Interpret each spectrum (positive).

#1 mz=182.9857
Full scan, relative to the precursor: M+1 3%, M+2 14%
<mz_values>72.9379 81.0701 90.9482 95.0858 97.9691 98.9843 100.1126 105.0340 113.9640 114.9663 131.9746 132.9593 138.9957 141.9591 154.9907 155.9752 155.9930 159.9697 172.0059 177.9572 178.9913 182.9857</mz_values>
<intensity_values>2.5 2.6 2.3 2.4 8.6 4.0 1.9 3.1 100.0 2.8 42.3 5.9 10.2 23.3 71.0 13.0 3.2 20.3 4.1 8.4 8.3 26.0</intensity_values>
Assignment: Reads as inorganic or metal-containing ion. It comes off at 290 s. CE 30.

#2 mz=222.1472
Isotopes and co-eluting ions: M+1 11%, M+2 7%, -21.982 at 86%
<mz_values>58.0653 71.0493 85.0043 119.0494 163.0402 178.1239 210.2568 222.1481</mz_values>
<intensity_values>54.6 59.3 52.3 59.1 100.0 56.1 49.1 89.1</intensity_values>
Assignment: Ion formula C11H21NNaO2+; adduct and structure open. Another ion of the same compound would help confirm this. It comes off at 290 s. CE 30.

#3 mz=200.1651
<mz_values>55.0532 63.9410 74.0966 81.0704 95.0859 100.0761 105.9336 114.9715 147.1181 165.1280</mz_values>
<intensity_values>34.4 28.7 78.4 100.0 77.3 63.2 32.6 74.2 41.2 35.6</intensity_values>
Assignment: Likely formula C11H21NO2 ([M+H]+, ion C11H22NO2+). The spectrum may be mixed. It comes off at 290 s. CE 30.
Peak formulas, by exact mass: 74.0966 C4H12N+; 81.0704 C6H9+; 95.0859 C7H11+; 100.0761 C5H10NO+; 147.1181 C11H15+ (loss of 2 H2O + NH3); 165.1280 C11H17O+ (loss of H2O + NH3)

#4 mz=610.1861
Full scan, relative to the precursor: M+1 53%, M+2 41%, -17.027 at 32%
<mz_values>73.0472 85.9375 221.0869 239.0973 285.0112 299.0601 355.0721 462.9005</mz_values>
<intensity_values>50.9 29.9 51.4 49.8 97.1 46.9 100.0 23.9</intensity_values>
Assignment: Reads as siloxane background ion. It comes off at 291 s. CE 30.

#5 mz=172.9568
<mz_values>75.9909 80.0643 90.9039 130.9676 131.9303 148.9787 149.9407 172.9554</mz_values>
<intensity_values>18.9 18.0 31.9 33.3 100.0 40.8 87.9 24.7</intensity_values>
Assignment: Reads as inorganic or metal-containing ion. The spectrum may be mixed. It comes off at 291 s. CE 30.

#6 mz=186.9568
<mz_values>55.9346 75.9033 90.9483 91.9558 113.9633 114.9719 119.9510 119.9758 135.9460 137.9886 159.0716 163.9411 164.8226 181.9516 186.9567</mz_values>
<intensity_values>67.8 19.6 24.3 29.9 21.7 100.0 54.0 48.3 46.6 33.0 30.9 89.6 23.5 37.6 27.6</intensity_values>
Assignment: Reads as inorganic or metal-containing ion. It comes off at 291 s. CE 30.

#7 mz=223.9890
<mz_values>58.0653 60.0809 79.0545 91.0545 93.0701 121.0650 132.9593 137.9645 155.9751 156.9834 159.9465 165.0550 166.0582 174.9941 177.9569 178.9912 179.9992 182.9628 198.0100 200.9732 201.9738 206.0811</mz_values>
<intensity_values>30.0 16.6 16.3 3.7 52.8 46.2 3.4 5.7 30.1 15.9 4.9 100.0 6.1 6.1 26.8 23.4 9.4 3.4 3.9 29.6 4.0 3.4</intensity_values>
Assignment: No formula scored well. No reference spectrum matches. The spectrum may be mixed. It comes off at 291 s. CE 30.

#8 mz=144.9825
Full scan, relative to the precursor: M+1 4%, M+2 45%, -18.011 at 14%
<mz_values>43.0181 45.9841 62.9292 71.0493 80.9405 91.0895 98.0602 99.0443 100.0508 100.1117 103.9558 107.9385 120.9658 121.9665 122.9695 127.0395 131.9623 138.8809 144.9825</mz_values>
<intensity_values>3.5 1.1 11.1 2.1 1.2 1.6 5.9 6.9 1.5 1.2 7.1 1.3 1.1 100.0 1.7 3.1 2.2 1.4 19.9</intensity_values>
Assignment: Reads as inorganic or metal-containing ion. It comes off at 291 s. CE 30.

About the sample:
Organism: Chryseobacterium timonianum
MS platform: Thermo Orbitrap Exploris 120
This injection: method: positive ion mode; group: psychrophile; strain: isolate C5; treatment: psychrophilic isolate inoculated, 6.5 C for 10 days; material: sterilized milk culture; chromatography: Reversed phase; ACQUITY UPLC HSS T3 (150 x 2.1mm,1.8um)
Title: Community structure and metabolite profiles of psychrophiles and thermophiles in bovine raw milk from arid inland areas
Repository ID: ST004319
